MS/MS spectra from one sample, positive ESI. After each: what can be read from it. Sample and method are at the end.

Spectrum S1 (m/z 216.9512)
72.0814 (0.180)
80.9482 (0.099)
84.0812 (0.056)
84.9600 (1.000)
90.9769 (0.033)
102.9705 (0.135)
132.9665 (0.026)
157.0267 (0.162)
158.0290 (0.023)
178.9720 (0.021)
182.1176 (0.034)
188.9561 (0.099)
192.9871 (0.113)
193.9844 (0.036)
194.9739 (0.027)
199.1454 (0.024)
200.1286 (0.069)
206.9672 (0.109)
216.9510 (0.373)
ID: Reads as inorganic or metal-containing ion. Eluted at 13 s.

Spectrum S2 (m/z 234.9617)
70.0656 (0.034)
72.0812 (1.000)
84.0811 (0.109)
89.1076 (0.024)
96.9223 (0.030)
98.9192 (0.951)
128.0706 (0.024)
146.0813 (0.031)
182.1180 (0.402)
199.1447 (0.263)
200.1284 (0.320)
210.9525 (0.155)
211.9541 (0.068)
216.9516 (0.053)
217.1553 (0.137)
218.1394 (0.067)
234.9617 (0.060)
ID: Reads as inorganic or metal-containing ion. This scan alone may not settle the call. Eluted at 13 s.

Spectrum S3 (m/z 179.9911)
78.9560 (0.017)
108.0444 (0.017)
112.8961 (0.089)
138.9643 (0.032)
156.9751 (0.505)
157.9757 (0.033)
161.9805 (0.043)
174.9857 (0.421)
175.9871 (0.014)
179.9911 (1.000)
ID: Reads as inorganic or metal-containing ion. Eluted at 14 s.

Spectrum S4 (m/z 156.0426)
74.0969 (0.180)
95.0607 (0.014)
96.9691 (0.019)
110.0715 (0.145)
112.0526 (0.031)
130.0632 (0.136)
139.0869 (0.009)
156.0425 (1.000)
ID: Reads as inorganic or metal-containing ion. This scan alone may not settle the call. Eluted at 14 s.

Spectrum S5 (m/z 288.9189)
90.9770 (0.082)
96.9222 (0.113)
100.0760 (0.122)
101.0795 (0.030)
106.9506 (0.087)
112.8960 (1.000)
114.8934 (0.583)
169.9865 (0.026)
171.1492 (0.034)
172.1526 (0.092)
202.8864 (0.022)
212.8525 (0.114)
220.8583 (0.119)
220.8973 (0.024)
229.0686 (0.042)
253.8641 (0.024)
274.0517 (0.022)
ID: Reads as inorganic or metal-containing ion. Eluted at 14 s.

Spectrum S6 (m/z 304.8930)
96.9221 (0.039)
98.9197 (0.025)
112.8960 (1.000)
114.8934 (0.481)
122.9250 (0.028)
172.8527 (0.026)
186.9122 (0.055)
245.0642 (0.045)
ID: Reads as inorganic or metal-containing ion. Eluted at 14 s.

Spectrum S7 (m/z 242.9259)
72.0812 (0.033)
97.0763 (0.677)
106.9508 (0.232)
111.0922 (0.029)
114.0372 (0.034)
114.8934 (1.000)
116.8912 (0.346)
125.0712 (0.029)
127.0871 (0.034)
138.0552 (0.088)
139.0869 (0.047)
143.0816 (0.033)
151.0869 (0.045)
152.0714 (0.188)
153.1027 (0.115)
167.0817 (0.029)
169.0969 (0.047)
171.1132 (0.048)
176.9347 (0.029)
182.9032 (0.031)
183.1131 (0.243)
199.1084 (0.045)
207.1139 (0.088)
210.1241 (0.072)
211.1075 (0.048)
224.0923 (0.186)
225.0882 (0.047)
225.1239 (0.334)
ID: Reads as inorganic or metal-containing ion. This scan alone may not settle the call. Eluted at 15 s.

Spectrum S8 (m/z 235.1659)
60.0449 (0.022)
70.0654 (0.071) C4H8N+
72.0812 (0.893) C4H10N+
80.9483 (0.036)
84.0810 (0.031)
95.0607 (0.028)
96.9220 (0.027)
98.9192 (1.000)
101.0601 (0.020)
108.0443 (0.026)
112.0762 (0.025)
114.8933 (0.100)
116.8912 (0.034)
119.9253 (0.028)
128.0714 (0.035)
130.0865 (0.027)
131.0609 (0.032)
149.0115 (0.050)
160.0631 (0.036)
175.0867 (0.074)
176.1068 (0.022)
182.1178 (0.254) C10H16NO2+ loss of 2 H2O + NH3
199.1455 (0.184) C10H19N2O2+ loss of 2 H2O
200.1288 (0.217) C10H18NO3+ loss of H2O + NH3
217.0958 (0.028)
217.1555 (0.078) C10H21N2O3+ loss of H2O
218.1396 (0.034)
235.1622 (0.144)
ID: Likely formula C10H22N2O4 ([M+H]+, ion C10H23N2O4+). Class: Organooxygen compounds. Eluted at 15 s.
Possible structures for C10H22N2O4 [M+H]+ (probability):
CC(O)C(O)C(O)C(=O)CNCCCCN (in silico), p=0.06
CC1OC(O)C(NCCCCN)C(O)C1O (in silico), p=0.06
CC1OC(NCCCCN)C(O)C(O)C1O (in silico), p=0.03
other, p=0.85

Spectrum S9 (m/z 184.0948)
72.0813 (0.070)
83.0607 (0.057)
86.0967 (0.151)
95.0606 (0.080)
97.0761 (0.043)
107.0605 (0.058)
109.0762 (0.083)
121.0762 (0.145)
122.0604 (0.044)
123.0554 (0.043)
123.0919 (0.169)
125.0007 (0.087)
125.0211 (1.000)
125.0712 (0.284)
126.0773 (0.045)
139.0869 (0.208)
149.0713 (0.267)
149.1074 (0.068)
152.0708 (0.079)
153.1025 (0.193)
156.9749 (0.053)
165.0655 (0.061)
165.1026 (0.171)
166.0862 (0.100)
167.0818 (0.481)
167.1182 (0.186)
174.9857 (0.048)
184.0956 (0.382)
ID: Ion formula C7H15NNaO3+; adduct and structure open. This scan alone may not settle the call. Eluted at 15 s.

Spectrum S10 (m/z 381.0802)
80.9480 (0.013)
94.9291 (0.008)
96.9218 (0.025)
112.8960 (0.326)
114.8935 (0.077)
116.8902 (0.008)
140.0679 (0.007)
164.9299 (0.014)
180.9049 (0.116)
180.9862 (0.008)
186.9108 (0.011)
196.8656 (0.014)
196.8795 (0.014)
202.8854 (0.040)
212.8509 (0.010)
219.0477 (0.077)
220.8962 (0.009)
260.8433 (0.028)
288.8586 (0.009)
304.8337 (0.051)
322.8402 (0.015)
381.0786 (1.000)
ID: Reads as inorganic or metal-containing ion. Eluted at 16 s.

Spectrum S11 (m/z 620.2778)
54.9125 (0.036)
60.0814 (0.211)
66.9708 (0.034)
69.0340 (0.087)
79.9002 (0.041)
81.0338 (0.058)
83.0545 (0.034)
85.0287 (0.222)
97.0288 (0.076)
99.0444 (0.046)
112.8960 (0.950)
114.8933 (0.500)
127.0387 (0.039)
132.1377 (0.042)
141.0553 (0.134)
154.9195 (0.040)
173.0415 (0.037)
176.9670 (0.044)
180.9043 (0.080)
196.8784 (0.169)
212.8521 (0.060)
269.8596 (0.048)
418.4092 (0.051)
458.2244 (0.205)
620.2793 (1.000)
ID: Losses from the precursor: C6H10O5 to 458.2244. By mass alone: 141.0553 C7H9O3+, 97.0288 C5H5O2+, 85.0287 C4H5O2+, 81.0338 C5H5O+, 69.0340 C4H5O+, 60.0814 C3H10N+. Commonly read as 85.0287 (the acylcarnitine marker), though other structures fit. No formula scored well. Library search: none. Eluted at 16 s.

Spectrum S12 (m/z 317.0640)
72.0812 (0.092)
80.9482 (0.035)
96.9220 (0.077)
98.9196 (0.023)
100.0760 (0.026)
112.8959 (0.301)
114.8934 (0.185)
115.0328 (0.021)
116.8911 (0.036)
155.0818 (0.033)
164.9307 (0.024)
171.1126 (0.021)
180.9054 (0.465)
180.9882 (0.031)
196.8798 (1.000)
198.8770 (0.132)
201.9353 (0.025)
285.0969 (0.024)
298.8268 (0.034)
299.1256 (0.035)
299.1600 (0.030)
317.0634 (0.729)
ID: Reads as inorganic or metal-containing ion. Eluted at 16 s.

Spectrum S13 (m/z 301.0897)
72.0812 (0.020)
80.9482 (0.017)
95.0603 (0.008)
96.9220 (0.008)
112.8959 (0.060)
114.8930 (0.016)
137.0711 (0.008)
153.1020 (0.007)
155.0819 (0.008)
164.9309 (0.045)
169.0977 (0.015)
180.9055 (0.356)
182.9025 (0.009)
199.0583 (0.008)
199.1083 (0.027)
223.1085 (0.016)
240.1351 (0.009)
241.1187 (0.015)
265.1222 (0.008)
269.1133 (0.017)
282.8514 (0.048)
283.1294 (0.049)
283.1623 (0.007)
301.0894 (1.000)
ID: Tentative composition C11H18NaO8+. Another ion of the same compound would help confirm this. Eluted at 17 s.

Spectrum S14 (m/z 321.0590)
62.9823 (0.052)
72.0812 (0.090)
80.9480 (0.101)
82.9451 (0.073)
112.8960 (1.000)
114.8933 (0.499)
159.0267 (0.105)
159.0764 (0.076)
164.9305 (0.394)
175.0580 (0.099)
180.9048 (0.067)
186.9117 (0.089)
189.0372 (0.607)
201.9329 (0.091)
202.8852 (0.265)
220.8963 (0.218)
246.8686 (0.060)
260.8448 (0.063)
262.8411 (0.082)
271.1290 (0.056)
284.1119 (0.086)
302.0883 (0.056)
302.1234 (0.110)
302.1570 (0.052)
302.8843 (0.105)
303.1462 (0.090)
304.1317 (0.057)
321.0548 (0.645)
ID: Reads as inorganic or metal-containing ion. Eluted at 17 s.

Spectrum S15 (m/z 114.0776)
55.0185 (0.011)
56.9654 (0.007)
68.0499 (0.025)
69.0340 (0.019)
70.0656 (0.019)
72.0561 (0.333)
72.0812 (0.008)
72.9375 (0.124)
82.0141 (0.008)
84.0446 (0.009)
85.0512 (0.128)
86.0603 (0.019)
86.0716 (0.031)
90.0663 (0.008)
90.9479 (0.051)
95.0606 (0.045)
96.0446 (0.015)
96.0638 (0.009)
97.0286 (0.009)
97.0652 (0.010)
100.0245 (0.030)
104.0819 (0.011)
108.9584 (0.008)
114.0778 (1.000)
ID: Likely formula C3H7N5 ([M+H]+, ion C3H8N5+). Eluted at 19 s.
Possible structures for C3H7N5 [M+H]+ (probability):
1,4-dihydro-1,3,5-triazine-2,6-diamine, NC1=NCN=C(N)N1, p=0.15
other, p=0.85

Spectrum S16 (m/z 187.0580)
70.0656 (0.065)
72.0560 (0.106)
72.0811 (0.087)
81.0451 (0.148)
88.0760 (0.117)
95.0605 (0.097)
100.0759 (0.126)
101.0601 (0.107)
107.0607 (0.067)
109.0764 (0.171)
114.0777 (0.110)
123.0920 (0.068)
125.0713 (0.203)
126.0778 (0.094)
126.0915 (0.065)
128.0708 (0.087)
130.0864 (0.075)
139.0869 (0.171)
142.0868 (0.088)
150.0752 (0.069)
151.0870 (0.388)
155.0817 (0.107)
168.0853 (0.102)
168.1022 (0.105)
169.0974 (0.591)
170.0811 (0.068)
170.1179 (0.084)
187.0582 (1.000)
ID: By mass alone: 107.0607 C6H7N2+, 101.0601 C5H9O2+, 95.0605 C5H7N2+, 81.0451 C4H5N2+. No formula scored well. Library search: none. Eluted at 19 s.

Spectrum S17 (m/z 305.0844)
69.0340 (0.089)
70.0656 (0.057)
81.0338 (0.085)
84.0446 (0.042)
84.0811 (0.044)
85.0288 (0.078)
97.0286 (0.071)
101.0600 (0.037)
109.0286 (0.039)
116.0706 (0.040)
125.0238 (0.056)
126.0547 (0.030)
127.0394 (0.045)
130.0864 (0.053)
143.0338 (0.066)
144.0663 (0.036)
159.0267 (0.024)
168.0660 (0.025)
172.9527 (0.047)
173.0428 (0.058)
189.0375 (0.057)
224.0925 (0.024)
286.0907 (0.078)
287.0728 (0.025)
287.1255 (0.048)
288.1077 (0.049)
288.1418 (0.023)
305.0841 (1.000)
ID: Losses from the precursor: C5H8O4 to 173.0428, C6H10O4 to 159.0267. By mass alone: 144.0663 C6H10NO3+, 127.0394 C6H7O3+, 125.0238 C6H5O3+, 116.0706 C5H10NO2+, 101.0600 C5H9O2+, 85.0288 C4H5O2+, 84.0811 C5H10N+, 84.0446 C4H6NO+, 81.0338 C5H5O+, 70.0656 C4H8N+, 69.0340 C4H5O+. Commonly read as 84.0811 (lysine or pipecolate immonium), 84.0446 (glutamate or glutamine fragment), 70.0656 (proline immonium), though other structures fit. No formula scored well. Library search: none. Eluted at 20 s.

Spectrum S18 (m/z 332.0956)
70.0658 (0.112) C4H8N+
81.0339 (0.056) C5H5O+
84.0448 (0.204) C4H6NO+
84.0812 (0.099) C5H10N+
85.0289 (0.049) C4H5O2+
97.0287 (0.097) C5H5O2+
101.0170 (0.500)
128.0708 (0.046) C6H10NO2+
130.0503 (0.261) C5H8NO3+
143.0319 (0.140) C4H8NaO4+
169.0977 (0.052)
176.0322 (0.052)
204.0444 (0.141)
210.0743 (0.104) C8H13NNaO4+
211.0586 (0.094) C8H12NaO5+
226.0699 (0.116) C8H13NNaO5+
228.0843 (0.054) C8H15NNaO5+
244.0814 (0.049) C10H14NO6+ loss of CH5NaO3
270.0555 (0.077)
272.0744 (0.155) C9H15NNaO7+ loss of C2H4O2
295.1295 (0.090)
296.0741 (0.179)
313.1415 (0.142)
314.0854 (1.000) C11H17NNaO8+ loss of H2O
314.1239 (0.187)
314.1696 (0.047)
315.1549 (0.049)
332.0960 (0.837) C11H19NNaO9+ (precursor)
ID: Likely N-acetylneuraminate, CC(=O)NC1C(O)CC(O)(C(=O)O)OC1C(O)C(O)CO or a close isomer (C11H19NO9, [M+Na]+). This scan alone may not settle the call. Eluted at 20 s.
Possible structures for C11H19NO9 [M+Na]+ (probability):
N-acetylneuraminate, CC(=O)NC1C(O)CC(O)(C(=O)O)OC1C(O)C(O)CO, p=0.41
CC(=O)N(O)C1C(O)CC(O)(C(=O)O)OC1CC(O)CO, p=0.08
CC(=O)NC1C(O)CC(O)(C(=O)O)OC(C(O)CO)C1O, p=0.06
CC(=O)NC1C(C(=O)O)OC(C(O)C(O)CO)C(O)C1O, p=0.05
Aceneuramic acid, CC(=O)NC(C(O)CC(=O)C(=O)O)C(O)C(O)C(O)CO, p=0.05
other, p=0.35

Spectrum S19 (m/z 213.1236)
70.0656 (0.436) C4H8N+
82.0657 (0.019) C5H8N+
84.0810 (0.034) C5H10N+
95.0606 (0.027) C5H7N2+
97.0763 (0.023) C5H9N2+
100.0759 (0.024) C5H10NO+
101.0597 (0.019) C5H9O2+
109.0762 (0.026) C6H9N2+
113.0711 (0.029) C5H9N2O+
116.0708 (0.107) C5H10NO2+ loss of C5H7NO
135.0554 (0.071) C7H7N2O+ loss of C3H10O2
135.0916 (0.024) C8H11N2+ loss of C2H6O3
149.0721 (0.026) C8H9N2O+ loss of C2H8O2
149.1077 (0.021) C9H13N2+ loss of CH2O2 + H2O
151.0867 (0.033) C8H11N2O+ loss of C2H6O2
152.0712 (0.021) C8H10NO2+ loss of C2H7NO
153.0670 (0.022) C7H9N2O2+ loss of C3H8O
153.1024 (0.060) C8H13N2O+ loss of C2H4O2
165.1028 (0.022) C9H13N2O+ loss of CH4O2
167.0812 (0.022) C8H11N2O2+ loss of C2H6O
167.1181 (0.032) C9H15N2O+ loss of CH2O2
177.0663 (0.272)
177.1021 (0.076) C10H13N2O+ loss of 2 H2O
181.0971 (0.033) C9H13N2O2+ loss of CH4O
195.0769 (0.210)
195.1132 (0.245) C10H15N2O2+ loss of H2O
196.0985 (0.027)
213.1238 (1.000) C10H17N2O3+ (precursor)
ID: Tentatively Pro-Pro, O=C(O)C1CCCN1C(=O)C1CCCN1 or a related isomer (C10H16N2O3, [M+H]+). Eluted at 21 s.
Possible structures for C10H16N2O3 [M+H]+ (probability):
Pro-Pro, O=C(O)C1CCCN1C(=O)C1CCCN1, p=0.64
8,8-dihydroxy-1,7-diazatricyclo[7.3.0.03,7]dodecan-2-one, O=C1C2CCCN2C(O)(O)C2CCCN12, p=0.04
other, p=0.32

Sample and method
Species: Homo sapiens
Acquired on: Q Exactive
Material: saliva
Time: 16:00 h
Extract: 80% methanol
Project: SEED - Saliva Dataset
Tags: saliva, human, SEED
